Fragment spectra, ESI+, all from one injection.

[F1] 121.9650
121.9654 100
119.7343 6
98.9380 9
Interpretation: Likely inorganic or metal-containing ion. This scan alone may not settle the call. RT 10.5 min.

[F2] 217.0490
217.0492 100 C12H9O4+ (precursor)
203.0283 4
202.0263 28
174.0305 6
173.0584 1 C11H9O2+
156.0209 1
Interpretation: [M+H]+ of C12H8O4; probably Bergapten, COc1c2ccoc2cc2oc(=O)ccc12 or a near isomer. RT 4.3 min.
Structure candidates for C12H8O4 [M+H]+, most likely first: Bergapten, COc1c2ccoc2cc2oc(=O)ccc12, p=0.45; methoxsalen, COc1c2occc2cc2ccc(=O)oc12, p=0.06; 4-methoxyfuro[2,3-f]chromen-7-one, COc1cc2oc(=O)ccc2c2occc12, p=0.06; something else, p=0.43

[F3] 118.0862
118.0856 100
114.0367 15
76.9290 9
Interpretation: Composition C5H12NO2+; not identified further. This scan alone may not settle the call. RT 5.2 min.

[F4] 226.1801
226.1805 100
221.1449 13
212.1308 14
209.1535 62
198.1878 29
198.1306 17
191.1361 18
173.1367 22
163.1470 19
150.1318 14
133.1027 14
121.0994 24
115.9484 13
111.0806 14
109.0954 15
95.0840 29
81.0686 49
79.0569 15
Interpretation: Composition C13H24NO2+; not identified further. RT 10.1 min.

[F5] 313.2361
313.2329 14 C16H34NaO4+ (precursor)
283.0855 4
228.0483 3
221.0410 3
211.1315 7 C10H20NaO3+
197.9761 4
183.1407 5
157.0199 4
154.0924 11
153.0890 100 C7H14NaO2+
137.0385 3
Interpretation: Tentatively Luperox 101, CC(C)(C)OOC(C)(C)CCC(C)(C)OOC(C)(C)C (C16H34O4, [M+Na]+). This ion alone may not settle the call. RT 7.9 min.

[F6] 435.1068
344.9215 4
344.7203 3
338.0745 5
248.0688 8
247.0592 10 C13H11O5+
244.2507 4
230.0508 12
229.0468 100 C11H10NaO4+
164.9167 5
Interpretation: Ion formula probably C22H20NaO8+. This scan alone may not settle the call. RT 4.2 min.

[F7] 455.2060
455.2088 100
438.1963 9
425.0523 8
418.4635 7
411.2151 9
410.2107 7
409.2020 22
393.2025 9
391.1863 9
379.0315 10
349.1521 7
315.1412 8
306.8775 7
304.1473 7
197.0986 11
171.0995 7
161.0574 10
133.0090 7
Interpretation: Ion formula probably C26H31O7+. RT 5.8 min.

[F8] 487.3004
487.2945 61 C29H44O4P+ (precursor)
485.1870 15
460.2723 11
432.2350 50
431.2339 100 C25H36O4P+
418.4738 8
407.1108 10
401.3978 9
393.2404 8
377.1783 22
376.1797 16
375.1712 67 C21H28O4P+
319.1073 31 C17H20O4P+
266.9343 8
263.0477 25
262.9273 8
260.9708 13
203.9339 11
Interpretation: Likely formula C29H43O4P ([M+H]+, ion C29H44O4P+). This scan alone may not settle the call. RT 9.0 min.
Structure candidates for C29H43O4P [M+H]+, most likely first: CC(C)(C)c1cc2c(c(C(C)(C)C)c1)OP(=O)(O)Oc1c(cc(C(C)(C)C)cc1C(C)(C)C)C2, p=0.35; C=CC(C)(C)c1ccc(OP(=O)(O)Oc2ccc(C(C)(C)C)cc2C(C)(C)C)c(C(C)(C)C)c1, p=0.03; something else, p=0.62

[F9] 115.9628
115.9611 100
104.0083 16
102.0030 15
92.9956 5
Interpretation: Likely inorganic or metal-containing ion. This scan alone may not settle the call. RT 11.0 min.

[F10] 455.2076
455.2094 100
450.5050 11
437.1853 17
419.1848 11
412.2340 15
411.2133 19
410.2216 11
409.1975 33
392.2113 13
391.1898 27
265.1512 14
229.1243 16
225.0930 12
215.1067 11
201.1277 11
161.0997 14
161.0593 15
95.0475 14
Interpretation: Ion formula probably C26H31O7+. This scan alone may not settle the call. RT 3.8 min.

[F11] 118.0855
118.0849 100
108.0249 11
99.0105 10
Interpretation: Ion formula probably C5H12NO2+. This scan alone may not settle the call. RT 4.0 min.

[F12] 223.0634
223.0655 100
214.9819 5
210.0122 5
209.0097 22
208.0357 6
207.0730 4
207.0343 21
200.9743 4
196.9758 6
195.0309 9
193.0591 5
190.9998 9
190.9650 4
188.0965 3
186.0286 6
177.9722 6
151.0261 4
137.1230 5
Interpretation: Likely siloxane background ion. This scan alone may not settle the call. RT 6.6 min.

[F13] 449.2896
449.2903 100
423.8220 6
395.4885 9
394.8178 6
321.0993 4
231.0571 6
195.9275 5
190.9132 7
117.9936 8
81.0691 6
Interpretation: Ion formula probably C24H42NaO6+. This ion alone may not settle the call. RT 7.6 min.

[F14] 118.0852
118.0866 100 C5H12NO2+ (precursor)
100.0744 6 C5H10NO+
92.9415 5
Interpretation: Ion formula probably C5H12NO2+. This scan alone may not settle the call. RT 9.9 min.

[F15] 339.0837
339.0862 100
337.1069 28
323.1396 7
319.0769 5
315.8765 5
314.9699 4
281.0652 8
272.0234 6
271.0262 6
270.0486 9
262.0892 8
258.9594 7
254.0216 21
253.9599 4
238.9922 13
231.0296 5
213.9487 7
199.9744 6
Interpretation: Neutral losses: HF to 319.0769. Formula: undetermined. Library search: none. RT 5.0 min.

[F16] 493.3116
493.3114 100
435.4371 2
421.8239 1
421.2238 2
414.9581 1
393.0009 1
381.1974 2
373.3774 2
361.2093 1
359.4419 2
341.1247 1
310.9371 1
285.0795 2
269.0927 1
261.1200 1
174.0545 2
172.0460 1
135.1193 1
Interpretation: Composition C26H46NaO7+; not identified further. This ion alone may not settle the call. RT 7.6 min.

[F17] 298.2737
298.2722 16 C18H36NO2+ (precursor)
282.2698 5
281.9611 4
281.2663 31
280.2635 100 C18H34NO+
279.0535 4
272.0448 5
263.0309 4
251.0218 5
250.2535 15 C17H32N+
246.9405 4
233.0385 4
194.0919 4
189.0422 4
177.0211 4
133.1117 6
85.0613 4
79.0544 10 C6H7+
Interpretation: Likely formula C18H35NO2 ([M+H]+, ion C18H36NO2+). RT 6.4 min.

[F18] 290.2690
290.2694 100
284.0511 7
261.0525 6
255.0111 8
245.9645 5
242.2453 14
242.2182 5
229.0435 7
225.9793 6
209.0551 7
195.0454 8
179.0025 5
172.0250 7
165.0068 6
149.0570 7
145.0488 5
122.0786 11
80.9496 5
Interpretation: Ion formula probably C16H36NO3+. RT 5.5 min.

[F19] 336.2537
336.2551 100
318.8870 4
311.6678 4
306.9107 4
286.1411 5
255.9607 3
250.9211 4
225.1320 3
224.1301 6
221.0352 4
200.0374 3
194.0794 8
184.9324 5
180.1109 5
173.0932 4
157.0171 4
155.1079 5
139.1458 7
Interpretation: Ion formula probably C20H34NO3+. RT 9.4 min.

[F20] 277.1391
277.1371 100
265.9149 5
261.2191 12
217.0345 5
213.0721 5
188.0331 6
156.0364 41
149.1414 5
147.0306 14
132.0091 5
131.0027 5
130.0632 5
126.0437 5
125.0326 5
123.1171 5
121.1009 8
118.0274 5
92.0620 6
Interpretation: Formula: undetermined. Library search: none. RT 6.9 min.

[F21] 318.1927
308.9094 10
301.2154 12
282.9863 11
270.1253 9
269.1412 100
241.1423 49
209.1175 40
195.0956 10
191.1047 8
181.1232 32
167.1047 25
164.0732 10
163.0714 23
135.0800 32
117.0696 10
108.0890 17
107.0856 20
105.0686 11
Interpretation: Composition C15H28NO6+; not identified further. This scan alone may not settle the call. Much of the strong signal is not assigned to this ion. RT 5.7 min.

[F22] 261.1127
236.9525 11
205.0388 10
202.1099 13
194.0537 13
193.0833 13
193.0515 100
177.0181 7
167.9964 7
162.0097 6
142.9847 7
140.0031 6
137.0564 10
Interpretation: Likely formula C15H16O4 ([M+H]+, ion C15H17O4+). Much of the strong signal is not assigned to this ion. RT 6.6 min.

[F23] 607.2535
607.2511 100 C35H35N4O6+ (precursor)
579.2534 9
547.2332 8 C33H31N4O4+
520.2338 4
491.2064 8 C30H27N4O3+
474.2153 4 C31H28N3O2+
462.8707 5
461.1765 6
460.2042 4 C30H26N3O2+
449.0962 5
447.2148 7
446.2710 5
445.0755 4
432.0435 5
420.1574 4
254.0282 4
238.0655 5
204.0806 4 C15H10N+
Interpretation: Ion formula probably C35H35N4O6+. This scan alone may not settle the call. RT 9.0 min.

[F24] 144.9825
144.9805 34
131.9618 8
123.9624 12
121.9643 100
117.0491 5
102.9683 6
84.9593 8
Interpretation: Likely inorganic or metal-containing ion. RT 8.2 min.

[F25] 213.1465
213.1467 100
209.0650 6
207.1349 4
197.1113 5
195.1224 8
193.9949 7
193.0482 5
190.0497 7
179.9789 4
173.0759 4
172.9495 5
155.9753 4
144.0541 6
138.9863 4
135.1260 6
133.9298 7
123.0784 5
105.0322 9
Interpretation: Ion formula probably C12H21O3+. This scan alone may not settle the call. RT 3.7 min.

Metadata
Source: Citrus medica
Instrument: maXis 4G
Run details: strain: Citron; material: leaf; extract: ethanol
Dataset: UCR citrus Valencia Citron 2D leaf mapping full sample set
